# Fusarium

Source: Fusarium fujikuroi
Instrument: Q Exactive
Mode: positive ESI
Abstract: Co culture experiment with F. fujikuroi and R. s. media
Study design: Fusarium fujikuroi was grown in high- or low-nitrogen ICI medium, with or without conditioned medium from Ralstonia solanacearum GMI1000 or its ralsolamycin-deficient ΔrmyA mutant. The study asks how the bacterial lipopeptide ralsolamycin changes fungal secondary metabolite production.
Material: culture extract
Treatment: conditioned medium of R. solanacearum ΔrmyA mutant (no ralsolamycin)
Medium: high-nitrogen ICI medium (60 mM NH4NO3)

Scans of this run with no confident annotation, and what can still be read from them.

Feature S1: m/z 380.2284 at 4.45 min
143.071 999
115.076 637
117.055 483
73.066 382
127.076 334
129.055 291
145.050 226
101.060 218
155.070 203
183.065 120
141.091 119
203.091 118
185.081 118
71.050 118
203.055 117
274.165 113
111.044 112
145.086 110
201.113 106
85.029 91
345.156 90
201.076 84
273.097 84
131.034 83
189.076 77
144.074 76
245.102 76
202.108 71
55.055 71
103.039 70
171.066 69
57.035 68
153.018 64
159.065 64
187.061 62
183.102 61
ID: Formula candidates: C17H34NO8+ 0.79. If C17H34NO8+: peaks explained: 274.165 C13H24NO5+, 203.091 C9H15O5+, 203.055 C8H11O6+, 202.108 C9H16NO4+, 201.113 C10H17O4+, 201.076 C9H13O5+, 189.076 C8H13O5+, 187.061 C8H11O5+, 185.081 C9H13O4+, 183.102 C10H15O3+, 183.065 C9H11O4+, 171.066 C8H11O4+, 159.065 C7H11O4+, 155.070 C8H11O3+, 153.018 C7H5O4+, 145.086 C7H13O3+, 145.050 C6H9O4+, 141.091 C8H13O2+, 131.034 C5H7O4+, 129.055 C6H9O3+, 127.076 C7H11O2+, 117.055 C5H9O3+, 115.076 C6H11O2+, 111.044 C6H7O2+, 103.039 C4H7O3+, 101.060 C5H9O2+, 85.029 C4H5O2+, 73.066 C4H9O+, 71.050 C4H7O+, 57.035 C3H5O+, 55.055 C4H7+.

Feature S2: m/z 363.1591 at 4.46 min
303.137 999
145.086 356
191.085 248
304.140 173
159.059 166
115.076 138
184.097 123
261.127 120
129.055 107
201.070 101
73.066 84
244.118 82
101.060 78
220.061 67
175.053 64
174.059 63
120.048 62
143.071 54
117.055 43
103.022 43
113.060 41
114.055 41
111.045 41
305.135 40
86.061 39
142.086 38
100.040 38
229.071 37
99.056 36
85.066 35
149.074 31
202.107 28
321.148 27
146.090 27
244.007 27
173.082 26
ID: By mass alone: 101.060 C5H9O2+, 73.066 C4H9O+. Formula candidates: C15H27N2O6S+ 0.29.

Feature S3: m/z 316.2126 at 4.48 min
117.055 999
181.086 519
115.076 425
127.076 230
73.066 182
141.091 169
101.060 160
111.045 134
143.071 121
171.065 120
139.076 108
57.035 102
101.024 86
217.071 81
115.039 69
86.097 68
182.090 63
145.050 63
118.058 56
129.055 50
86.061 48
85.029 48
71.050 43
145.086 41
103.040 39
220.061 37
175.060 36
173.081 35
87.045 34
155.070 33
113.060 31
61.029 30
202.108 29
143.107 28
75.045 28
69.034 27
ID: By mass alone: 117.055 C5H9O3+, 115.039 C5H7O3+, 101.060 C5H9O2+, 101.024 C4H5O3+, 86.097 C5H12N+, 73.066 C4H9O+, 57.035 C3H5O+. Formula candidates: C16H30NO5+ 0.35.

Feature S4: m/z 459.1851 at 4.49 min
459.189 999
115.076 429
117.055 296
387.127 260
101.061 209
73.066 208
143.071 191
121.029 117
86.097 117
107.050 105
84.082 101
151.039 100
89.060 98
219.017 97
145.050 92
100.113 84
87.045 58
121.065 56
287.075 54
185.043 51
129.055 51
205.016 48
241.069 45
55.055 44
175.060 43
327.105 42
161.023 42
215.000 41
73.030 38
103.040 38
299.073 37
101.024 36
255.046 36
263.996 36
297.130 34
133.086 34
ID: By mass alone: 117.055 C5H9O3+, 107.050 C7H7O+, 103.040 C4H7O3+, 101.061 C5H9O2+, 101.024 C4H5O3+, 100.113 C6H14N+, 89.060 C4H9O2+, 87.045 C4H7O2+, 86.097 C5H12N+, 84.082 C5H10N+, 73.066 C4H9O+, 73.030 C3H5O2+, 55.055 C4H7+. Possible markers: 89.060 (polyethylene glycol unit), 86.097 (leucine or isoleucine immonium), 84.082 (lysine or pipecolate immonium).

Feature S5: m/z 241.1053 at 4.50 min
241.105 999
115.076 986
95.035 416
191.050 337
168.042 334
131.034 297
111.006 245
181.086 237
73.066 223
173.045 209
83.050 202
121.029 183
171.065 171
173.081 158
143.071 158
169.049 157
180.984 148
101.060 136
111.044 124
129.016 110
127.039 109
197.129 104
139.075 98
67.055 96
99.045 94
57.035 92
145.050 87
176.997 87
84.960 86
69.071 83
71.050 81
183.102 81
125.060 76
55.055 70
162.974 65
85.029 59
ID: By mass alone: 95.035 C3H3N4+, 85.029 C4H5O2+, 83.050 C5H7O+, 73.066 C4H9O+, 71.050 C4H7O+, 69.071 C5H9+, 67.055 C5H7+, 57.035 C3H5O+, 55.055 C4H7+.

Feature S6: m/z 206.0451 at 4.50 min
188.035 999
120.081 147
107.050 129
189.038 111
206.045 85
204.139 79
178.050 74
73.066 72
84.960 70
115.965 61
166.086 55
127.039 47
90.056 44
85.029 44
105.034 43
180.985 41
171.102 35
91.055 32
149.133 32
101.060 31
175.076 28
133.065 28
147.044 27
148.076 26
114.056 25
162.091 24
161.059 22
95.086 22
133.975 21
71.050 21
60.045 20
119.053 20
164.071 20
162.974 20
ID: Ion C10H8NO4+, likely [M+H]+ of C10H7NO4; structure open.
Fragment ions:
85.029: C4H5O2+
105.034: C7H5O+
107.050: C7H7O+ (loss of C3HNO3)
178.050: C9H8NO3+ (loss of CO)
188.035: C10H6NO3+ (loss of H2O)
206.045: precursor

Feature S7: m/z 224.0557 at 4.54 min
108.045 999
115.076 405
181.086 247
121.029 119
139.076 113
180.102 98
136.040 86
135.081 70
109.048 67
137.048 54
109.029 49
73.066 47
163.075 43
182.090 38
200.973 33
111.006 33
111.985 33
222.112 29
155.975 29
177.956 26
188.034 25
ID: Tentative composition C10H10NO5+. Another ion of the same compound would help confirm this.
Fragment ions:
108.045: C6H6NO+
109.029: C6H5O2+
121.029: C7H5O2+
136.040: C7H6NO2+ (loss of C3H4O3)

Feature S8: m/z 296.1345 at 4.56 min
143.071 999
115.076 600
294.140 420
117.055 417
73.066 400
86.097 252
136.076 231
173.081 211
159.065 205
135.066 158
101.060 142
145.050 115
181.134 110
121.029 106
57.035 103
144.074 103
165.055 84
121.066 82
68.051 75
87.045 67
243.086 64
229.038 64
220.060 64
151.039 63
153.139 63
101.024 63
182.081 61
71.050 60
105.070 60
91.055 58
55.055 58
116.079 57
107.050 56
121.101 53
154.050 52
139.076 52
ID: By mass alone: 117.055 C5H9O3+, 101.060 C5H9O2+, 101.024 C4H5O3+, 91.055 C7H7+, 87.045 C4H7O2+, 86.097 C5H12N+, 73.066 C4H9O+, 71.050 C4H7O+, 68.051 C4H6N+, 57.035 C3H5O+, 55.055 C4H7+. Possible markers: 86.097 (leucine or isoleucine immonium).

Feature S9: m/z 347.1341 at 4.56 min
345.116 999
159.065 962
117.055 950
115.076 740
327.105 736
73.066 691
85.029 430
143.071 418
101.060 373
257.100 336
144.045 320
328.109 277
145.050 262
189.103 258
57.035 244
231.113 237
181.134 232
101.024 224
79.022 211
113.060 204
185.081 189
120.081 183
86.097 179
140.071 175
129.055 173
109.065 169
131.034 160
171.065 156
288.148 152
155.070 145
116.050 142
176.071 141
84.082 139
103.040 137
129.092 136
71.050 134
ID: Losses from the precursor: C6H10O5 to 185.081. By mass alone: 120.081 C8H10N+, 117.055 C5H9O3+, 116.050 C8H6N+, 103.040 C4H7O3+, 101.060 C5H9O2+, 101.024 C4H5O3+, 86.097 C5H12N+, 85.029 C4H5O2+, 84.082 C5H10N+, 73.066 C4H9O+, 71.050 C4H7O+, 57.035 C3H5O+. Possible markers: 120.081 (phenylalanine immonium), 86.097 (leucine or isoleucine immonium).

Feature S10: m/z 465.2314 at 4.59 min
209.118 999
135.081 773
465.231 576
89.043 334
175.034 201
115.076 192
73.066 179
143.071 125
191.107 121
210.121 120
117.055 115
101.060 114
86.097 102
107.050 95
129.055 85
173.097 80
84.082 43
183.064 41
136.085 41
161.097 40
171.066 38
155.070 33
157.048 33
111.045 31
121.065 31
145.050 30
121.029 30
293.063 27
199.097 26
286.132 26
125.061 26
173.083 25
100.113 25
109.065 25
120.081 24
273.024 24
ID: By mass alone: 117.055 C5H9O3+, 107.050 C7H7O+, 101.060 C5H9O2+, 86.097 C5H12N+, 73.066 C4H9O+.

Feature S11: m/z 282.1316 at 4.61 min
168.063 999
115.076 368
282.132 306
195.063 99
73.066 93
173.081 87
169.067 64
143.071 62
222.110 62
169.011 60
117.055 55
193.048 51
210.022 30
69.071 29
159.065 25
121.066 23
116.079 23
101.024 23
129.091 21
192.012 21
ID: Tentative composition C12H21NNaO5+. Class: Carboxylic acids and derivatives.
Fragment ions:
73.066: C4H9O+
115.076: C6H11O2+
117.055: C5H9O3+
168.063: C6H11NNaO3+
169.011: C5H6NaO5+
173.081: C8H13O4+
193.048: C8H10NaO4+ (loss of C4H11NO)
195.063: C8H12NaO4+ (loss of C4H9NO)
222.110: C10H17NNaO3+ (loss of C2H4O2)
282.132: precursor

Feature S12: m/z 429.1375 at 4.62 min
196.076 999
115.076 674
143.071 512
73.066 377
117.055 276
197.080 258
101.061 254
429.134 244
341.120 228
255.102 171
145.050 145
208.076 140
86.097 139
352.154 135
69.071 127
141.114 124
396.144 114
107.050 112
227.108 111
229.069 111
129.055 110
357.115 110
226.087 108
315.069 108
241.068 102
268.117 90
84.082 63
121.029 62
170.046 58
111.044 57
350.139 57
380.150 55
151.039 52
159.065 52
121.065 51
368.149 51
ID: By mass alone: 117.055 C5H9O3+, 101.061 C5H9O2+, 86.097 C5H12N+, 84.082 C5H10N+, 73.066 C4H9O+, 69.071 C5H9+.

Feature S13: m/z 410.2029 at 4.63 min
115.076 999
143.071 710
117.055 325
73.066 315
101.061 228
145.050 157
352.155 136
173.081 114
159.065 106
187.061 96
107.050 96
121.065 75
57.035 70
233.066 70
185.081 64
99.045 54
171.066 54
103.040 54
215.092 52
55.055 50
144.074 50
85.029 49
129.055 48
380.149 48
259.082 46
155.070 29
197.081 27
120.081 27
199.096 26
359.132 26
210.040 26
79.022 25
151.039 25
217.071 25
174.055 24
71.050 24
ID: Formula candidates: C17H32NO10+ 0.56. The first would be C17H28O10 as [M+NH4]+. If C17H32NO10+: main product ions: 233.066 C9H13O7+, 215.092 C10H15O5+, 187.061 C8H11O5+, 185.081 C9H13O4+, 173.081 C8H13O4+, 171.066 C8H11O4+, 159.065 C7H11O4+, 145.050 C6H9O4+, 129.055 C6H9O3+, 121.065 C8H9O+, 117.055 C5H9O3+, 115.076 C6H11O2+, 107.050 C7H7O+, 103.040 C4H7O3+, 101.061 C5H9O2+, 99.045 C5H7O2+, 85.029 C4H5O2+, 73.066 C4H9O+, 57.035 C3H5O+, 55.055 C4H7+.

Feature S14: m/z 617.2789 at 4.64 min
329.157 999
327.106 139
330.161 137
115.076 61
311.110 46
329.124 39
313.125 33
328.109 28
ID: Formula candidates: C27H46NaO14+ 0.12.

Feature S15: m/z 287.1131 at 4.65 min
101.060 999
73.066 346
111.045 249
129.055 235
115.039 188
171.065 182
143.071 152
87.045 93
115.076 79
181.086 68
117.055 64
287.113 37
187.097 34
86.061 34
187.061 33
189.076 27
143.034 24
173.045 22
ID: Formula candidates: C13H19O7+ 0.79. The first would be C13H18O7 as [M+H]+. If C13H19O7+: fragments: 181.086 C10H13O3+, 171.065 C8H11O4+, 129.055 C6H9O3+, 117.055 C5H9O3+, 115.076 C6H11O2+, 115.039 C5H7O3+, 111.045 C6H7O2+, 101.060 C5H9O2+, 87.045 C4H7O2+, 73.066 C4H9O+.

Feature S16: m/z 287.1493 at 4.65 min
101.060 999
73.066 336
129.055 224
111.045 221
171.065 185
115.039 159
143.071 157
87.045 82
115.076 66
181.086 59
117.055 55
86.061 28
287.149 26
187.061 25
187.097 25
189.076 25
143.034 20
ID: Formula candidates: C14H23O6+ 0.77. The first would be C14H22O6 as [M+H]+. If C14H23O6+: assigned ions: 181.086 C10H13O3+, 171.065 C8H11O4+, 129.055 C6H9O3+, 117.055 C5H9O3+, 115.076 C6H11O2+, 115.039 C5H7O3+, 111.045 C6H7O2+, 101.060 C5H9O2+, 87.045 C4H7O2+, 73.066 C4H9O+.
